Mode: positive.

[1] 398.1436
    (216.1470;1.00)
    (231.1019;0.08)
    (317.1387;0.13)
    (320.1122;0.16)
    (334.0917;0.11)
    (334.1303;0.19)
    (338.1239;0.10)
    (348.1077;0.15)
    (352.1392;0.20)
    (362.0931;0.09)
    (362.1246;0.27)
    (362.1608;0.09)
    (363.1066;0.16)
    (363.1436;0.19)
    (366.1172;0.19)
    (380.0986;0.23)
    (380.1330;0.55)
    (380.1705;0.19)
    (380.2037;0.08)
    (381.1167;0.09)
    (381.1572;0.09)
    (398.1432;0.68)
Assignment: Best ion formula, uncertain: C18H24NO9+. This scan alone may not settle the call. tR 3.7 min.

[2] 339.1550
    (173.0966;0.10) = C12H13O+
    (187.1116;0.09) = C13H15O+
    (189.0912;0.12) = C12H13O2+
    (215.0702;0.10) = C13H11O3+
    (215.1070;0.10) = C14H15O2+
    (229.0858;0.10) = C14H13O3+
    (233.0811;0.10) = C13H13O4+
    (247.0960;0.10)
    (257.1170;0.11)
    (275.0901;0.12)
    (275.1259;0.11)
    (279.1358;0.11)
    (293.1013;0.11)
    (293.1530;0.10)
    (294.1343;0.12) = C15H20NO5+
    (303.1208;0.12)
    (307.1293;0.32) = C15H19N2O5+
    (321.0950;0.10)
    (321.1099;0.15)
    (321.1477;0.31)
    (322.1286;0.22) = C16H20NO6+
    (339.1552;1.00) = C16H23N2O6+ precursor
Assignment: Best ion formula, uncertain: C16H23N2O6+. Another ion of the same compound would help confirm this. (p = 0.88). tR 3.7 min.

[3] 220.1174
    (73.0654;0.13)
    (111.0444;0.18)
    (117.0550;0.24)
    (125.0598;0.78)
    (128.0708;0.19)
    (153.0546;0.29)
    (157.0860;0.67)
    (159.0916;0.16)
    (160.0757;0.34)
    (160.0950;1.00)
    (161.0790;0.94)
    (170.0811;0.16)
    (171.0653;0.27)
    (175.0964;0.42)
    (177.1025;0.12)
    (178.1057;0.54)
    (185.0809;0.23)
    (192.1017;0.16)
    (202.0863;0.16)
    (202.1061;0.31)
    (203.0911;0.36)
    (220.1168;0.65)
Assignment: Precursor loses NH3 to 203.0911, H2O + NH3 to 185.0809, CH3NO to 175.0964. By mass alone: 157.0860 C8H13O3+, 128.0708 C6H10NO2+, 117.0550 C5H9O3+, 73.0654 C4H9O+. No formula scored well. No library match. tR 3.7 min.

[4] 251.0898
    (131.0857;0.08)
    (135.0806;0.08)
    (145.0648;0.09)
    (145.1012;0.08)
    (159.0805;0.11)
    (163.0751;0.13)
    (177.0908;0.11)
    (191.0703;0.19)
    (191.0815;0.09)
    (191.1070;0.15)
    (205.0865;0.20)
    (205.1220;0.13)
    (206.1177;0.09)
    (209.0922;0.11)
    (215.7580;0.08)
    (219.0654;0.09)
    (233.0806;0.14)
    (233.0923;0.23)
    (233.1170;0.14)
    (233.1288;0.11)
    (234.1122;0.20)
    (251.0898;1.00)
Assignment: Precursor loses H2O to 233.0806, C2H4O2 to 191.0703, C2H2O3 to 177.0908. By mass alone: 145.1012 C11H13+, 145.0648 C10H9O+, 135.0806 C9H11O+, 131.0857 C10H11+. No formula scored well. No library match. tR 3.7 min.

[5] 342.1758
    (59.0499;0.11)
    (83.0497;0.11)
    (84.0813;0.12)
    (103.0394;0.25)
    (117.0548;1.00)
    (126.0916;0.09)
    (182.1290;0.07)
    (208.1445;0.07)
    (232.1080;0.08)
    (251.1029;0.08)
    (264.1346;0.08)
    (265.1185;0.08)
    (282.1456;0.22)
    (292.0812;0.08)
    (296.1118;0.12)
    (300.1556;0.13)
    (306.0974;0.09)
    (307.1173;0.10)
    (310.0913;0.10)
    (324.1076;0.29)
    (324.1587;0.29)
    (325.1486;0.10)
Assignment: By mass alone: 126.0916 C7H12NO+, 117.0548 C5H9O3+, 103.0394 C4H7O3+, 84.0813 C5H10N+, 83.0497 C5H7O+. Ranked ion formulas (unconfirmed): C13H28NO9+ 0.28. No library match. tR 3.7 min.

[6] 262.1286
    (69.0703;0.17) = C5H9+
    (153.0546;0.38) = C8H9O3+
    (158.1538;0.20)
    (167.0702;1.00) = C9H11O3+
    (188.1063;0.08)
    (189.1014;0.11)
    (194.1303;0.18)
    (202.0854;0.14)
    (202.1216;0.10)
    (209.0804;0.09) = C11H13O4+
    (213.0756;0.24) = C10H13O5+
    (216.1011;0.09)
    (217.0964;0.10)
    (217.2169;0.63)
    (226.2158;0.14)
    (227.0911;0.61) = C11H15O5+
    (230.1167;0.16)
    (234.1108;0.08)
    (234.1227;0.08)
    (239.0326;0.09)
    (244.0958;0.14)
    (244.1321;0.12)
Assignment: C11H20NO6+; most likely C11H16O6 as [M+NH4]+. No structure assigned. (p = 0.75). tR 3.7 min.

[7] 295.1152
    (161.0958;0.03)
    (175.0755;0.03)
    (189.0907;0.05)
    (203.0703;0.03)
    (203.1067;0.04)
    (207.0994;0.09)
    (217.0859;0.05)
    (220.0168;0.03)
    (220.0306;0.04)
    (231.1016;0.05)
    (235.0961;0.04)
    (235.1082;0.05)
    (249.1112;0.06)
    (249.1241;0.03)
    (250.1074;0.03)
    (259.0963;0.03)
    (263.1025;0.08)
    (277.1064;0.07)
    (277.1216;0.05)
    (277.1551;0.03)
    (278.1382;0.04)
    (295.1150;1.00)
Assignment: Best ion formula, uncertain: C13H20NaO6+. tR 3.7 min.

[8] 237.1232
    (59.0499;0.45) = C3H7O+
    (103.0756;0.27) = C5H11O2+
    (119.0857;0.09) = C9H11+
    (121.0650;0.09) = C8H9O+
    (135.0805;0.12) = C9H11O+
    (149.0597;0.10) = C9H9O2+
    (149.0962;0.12) = C10H13O+
    (159.0805;0.11) = C11H11O+
    (163.0752;0.16) = C10H11O2+
    (173.0960;0.11)
    (177.0547;0.11) = C10H9O3+
    (177.0910;0.29) = C11H13O2+
    (177.1023;0.09) = C10H13N2O+
    (191.0704;0.15) = C11H11O3+
    (191.1066;0.21)
    (192.1015;0.14) = C11H14NO2+
    (218.1674;0.29)
    (219.0649;0.11)
    (219.1013;0.20)
    (219.1129;0.13) = C12H15N2O2+
    (223.0712;0.09)
    (237.1237;1.00) = C12H17N2O3+ precursor
Assignment: Best ion formula, uncertain: C12H17N2O3+. (p = 0.85). tR 3.8 min.
Chance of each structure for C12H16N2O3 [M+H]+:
Hexobarbital, CN1C(=O)NC(=O)C(C)(C2=CCCCC2)C1=O 0.31
Cyclobarbital, CCC1(C2=CCCCC2)C(=O)NC(=O)NC1=O 0.18
other 0.51

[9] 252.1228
    (117.0547;0.03) = C5H9O3+
    (175.0602;0.03)
    (178.0860;0.05) = C10H12NO2+
    (182.1173;0.03) = C10H16NO2+
    (188.0702;0.04) = C11H10NO2+
    (190.0861;0.10) = C11H12NO2+
    (192.0655;0.07) = C10H10NO3+
    (192.1017;0.12) = C11H14NO2+
    (206.0808;0.07) = C11H12NO3+
    (206.1174;0.08) = C12H16NO2+
    (211.1441;0.04)
    (219.1969;0.10)
    (219.2102;0.03)
    (220.0604;0.06)
    (220.0967;0.23) = C12H14NO3+
    (220.1331;0.03)
    (224.1277;0.06) = C12H18NO3+
    (234.0758;0.18)
    (234.1121;0.20) = C13H16NO3+
    (234.1488;0.04)
    (235.1155;0.04)
    (252.1227;1.00) = C13H18NO4+ precursor
Assignment: C13H18NO4+; most likely C13H17NO4 as [M+H]+. No structure assigned. (p = 0.87). tR 3.8 min.

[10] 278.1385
    (58.0659;0.51) = C3H8N+
    (85.0287;0.07) = C4H5O2+
    (86.0603;0.07) = C4H8NO+
    (117.0548;0.74) = C5H9O3+
    (123.0806;0.37) = C8H11O+
    (155.1064;0.17) = C9H15O2+
    (169.0859;0.30) = C9H13O3+
    (175.0749;0.07) = C11H11O2+
    (183.1012;0.07) = C10H15O3+
    (197.1172;0.50) = C11H17O3+
    (218.0805;0.07)
    (231.9950;0.18)
    (232.0961;0.06)
    (243.1228;0.19)
    (246.0754;0.06)
    (246.1121;0.08) = C14H16NO3+
    (250.0059;0.14)
    (260.0909;0.10)
    (260.1277;0.13) = C15H18NO3+
    (260.2008;0.15)
    (261.1335;0.10)
    (278.1378;1.00) = C15H20NO4+ precursor
Assignment: Best ion formula, uncertain: C15H20NO4+. (p = 0.84). tR 3.8 min.

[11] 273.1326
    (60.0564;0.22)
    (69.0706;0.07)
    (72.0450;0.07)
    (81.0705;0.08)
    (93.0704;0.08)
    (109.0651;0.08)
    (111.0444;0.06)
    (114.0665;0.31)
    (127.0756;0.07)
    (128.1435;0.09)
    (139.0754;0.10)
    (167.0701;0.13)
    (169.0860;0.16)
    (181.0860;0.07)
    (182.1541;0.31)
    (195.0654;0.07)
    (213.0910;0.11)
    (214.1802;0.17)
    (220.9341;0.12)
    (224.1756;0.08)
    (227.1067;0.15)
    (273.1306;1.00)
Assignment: Precursor loses C6H10O4 to 127.0756, C6H12O6 to 93.0704. By mass alone: 127.0756 C7H11O2+, 114.0665 C4H8N3O+, 111.0444 C6H7O2+, 109.0651 C7H9O+, 93.0704 C7H9+, 81.0705 C6H9+, 72.0450 C3H6NO+. No formula scored well. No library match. tR 4.0 min.

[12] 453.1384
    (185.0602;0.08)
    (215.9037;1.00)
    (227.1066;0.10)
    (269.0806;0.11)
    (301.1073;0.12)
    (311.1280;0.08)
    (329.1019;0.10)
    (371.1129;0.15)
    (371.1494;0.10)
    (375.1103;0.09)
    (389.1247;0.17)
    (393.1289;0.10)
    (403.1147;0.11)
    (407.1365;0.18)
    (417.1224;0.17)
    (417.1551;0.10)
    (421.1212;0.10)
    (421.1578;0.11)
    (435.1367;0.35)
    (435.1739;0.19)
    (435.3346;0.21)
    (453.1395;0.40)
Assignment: Best ion formula, uncertain: C21H25O11+. tR 4.0 min.

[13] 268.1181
    (136.0757;0.05) = C8H10NO+
    (148.0756;0.08) = C9H10NO+
    (162.0911;0.08) = C10H12NO+
    (166.0862;0.21) = C9H12NO2+
    (177.0541;0.06) = C10H9O3+
    (180.0655;0.06) = C9H10NO3+
    (180.1012;0.06)
    (190.0860;0.14) = C11H12NO2+
    (194.0812;0.13) = C10H12NO3+
    (204.1016;0.07) = C12H14NO2+
    (208.0598;0.07)
    (208.0965;0.32) = C11H14NO3+
    (218.0810;0.08) = C12H12NO3+
    (222.1120;0.22) = C12H16NO3+
    (222.1485;0.05)
    (226.1072;0.09) = C11H16NO4+
    (236.0916;0.35) = C12H14NO4+
    (240.1232;0.07) = C12H18NO4+
    (250.0703;0.06)
    (250.1068;0.46)
    (250.1425;0.13)
    (268.1179;1.00) = C13H18NO5+ precursor
Assignment: Composition C13H18NO5+; not identified further. (p = 0.98). tR 4.0 min.

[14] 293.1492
    (138.0912;0.07) = C8H12NO+
    (173.0965;0.09) = C12H13O+
    (180.1020;0.07) = C10H14NO2+
    (187.1117;0.08) = C13H15O+
    (201.0911;0.08) = C13H13O2+
    (205.1224;0.07) = C13H17O2+
    (215.1072;0.08) = C14H15O2+
    (219.1021;0.07) = C13H15O3+
    (220.1334;0.07) = C13H18NO2+
    (229.1224;0.07)
    (233.1170;0.08) = C14H17O3+
    (247.0962;0.11) = C14H15O4+
    (247.1312;0.08)
    (247.1447;0.11) = C14H19N2O2+
    (248.1278;0.18) = C14H18NO3+
    (261.1238;0.10) = C14H17N2O3+
    (264.1232;0.09) = C14H18NO4+
    (275.1045;0.13)
    (275.1270;0.09)
    (275.1414;0.12)
    (276.1229;0.12) = C15H18NO4+
    (293.1508;1.00) = C15H21N2O4+ precursor
Assignment: C15H21N2O4+; most likely C15H20N2O4 as [M+H]+. No structure assigned. (p = 0.79). tR 4.0 min.

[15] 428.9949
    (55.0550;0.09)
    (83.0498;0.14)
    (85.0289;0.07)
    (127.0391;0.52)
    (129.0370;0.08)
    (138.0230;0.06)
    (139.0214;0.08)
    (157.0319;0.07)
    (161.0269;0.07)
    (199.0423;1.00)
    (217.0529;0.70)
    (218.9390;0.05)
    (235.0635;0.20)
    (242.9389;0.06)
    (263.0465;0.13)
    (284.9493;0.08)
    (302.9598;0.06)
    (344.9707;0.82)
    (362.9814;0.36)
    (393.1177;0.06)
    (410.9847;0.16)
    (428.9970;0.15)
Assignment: Precursor loses H2O to 410.9847. By mass alone: 127.0391 C6H7O3+, 85.0289 C4H5O2+, 83.0498 C5H7O+. No formula scored well. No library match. tR 4.0 min.

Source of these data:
Species named by the depositors: Synechococcus and Environmental
Instrument: Q-Exactive HF
Study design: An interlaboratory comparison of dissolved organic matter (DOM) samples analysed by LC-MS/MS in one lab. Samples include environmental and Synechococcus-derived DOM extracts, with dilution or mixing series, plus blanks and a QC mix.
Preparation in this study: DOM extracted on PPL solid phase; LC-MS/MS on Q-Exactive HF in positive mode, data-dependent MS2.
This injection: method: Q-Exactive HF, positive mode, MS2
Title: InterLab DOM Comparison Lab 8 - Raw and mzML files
Tags: InterLab DOM Samples
